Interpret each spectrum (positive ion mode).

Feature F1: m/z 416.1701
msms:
  134.024: 9999  # C7H4NO2+
  166.050: 8998  # C8H8NO3+
  216.087: 8988  # C9H14NO5+
  416.170: 8588  # C22H26NO7+ precursor
  106.029: 6879  # C6H4NO+
  198.076: 5580  # C9H12NO4+
  312.107: 3230  # C14H18NO7+
  138.055: 1260  # C7H8NO2+
  252.087: 1170  # C12H14NO5+
  267.065: 930  # C16H11O4+
  124.039: 710  # C6H6NO2+
  192.065: 710  # C10H10NO3+
  121.065: 670  # C8H9O+
  96.045: 620  # C5H6NO+
Call: Tentative composition C22H26NO7+. CE 27.5.

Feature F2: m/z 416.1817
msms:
  384.155: 9999  # C20H22N3O5+
  221.044: 7900  # C11H9O5+
  70.066: 7489  # C4H8N+
  112.087: 1240  # C5H10N3+
  193.049: 950  # C10H9O4+
  385.158: 700
  175.039: 660  # C10H7O3+
  60.056: 650
  83.061: 550  # C4H7N2+
  280.093: 460  # C12H14N3O5+
  181.013: 450  # C8H5O5+
  119.049: 400  # C8H7O+
  137.060: 400  # C8H9O2+
  131.049: 360
Call: Tentative composition C21H26N3O6+. CE 27.5.

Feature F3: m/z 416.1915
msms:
  416.191: 9999  # C19H30NO9+ precursor
  104.107: 6518  # C5H14NO+
  100.076: 5410  # C5H10NO+
  151.039: 5170  # C8H7O3+
  73.064: 3769  # C4H9O+
  70.066: 3110  # C4H8N+
  398.135: 2199
  123.081: 1850  # C8H11O+
  218.045: 1750  # C11H8NO4+
  112.087: 1440
  72.081: 1290  # C4H10N+
  60.082: 1210  # C3H10N+
  129.090: 1140
  278.077: 1130
Call: Tentative composition C19H30NO9+. CE 27.5.

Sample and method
Study organism: Scutellaria barbata
Instrument: Q Exactive
Data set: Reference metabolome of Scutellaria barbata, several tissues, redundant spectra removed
